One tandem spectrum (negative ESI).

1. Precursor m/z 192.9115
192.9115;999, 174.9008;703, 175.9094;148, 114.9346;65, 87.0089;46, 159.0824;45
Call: Likely inorganic or metal-containing ion. (p = 0.65). Elutes at 5.4 min. Energy setting: 40.

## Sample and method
Instrument: Thermo Orbitrap Exploris 120
Run details: run type: pooled QC; material: Colon; chromatography: HILIC; Premier ZHILIC column (2.1 × 100 mm, 1.7 μm)
Study: In Vivo Metabolic Flux Analysis of Glycolysis and the Pentose Phosphate Pathway Using U-¹³C-Glucose Stable Isotope Tracing
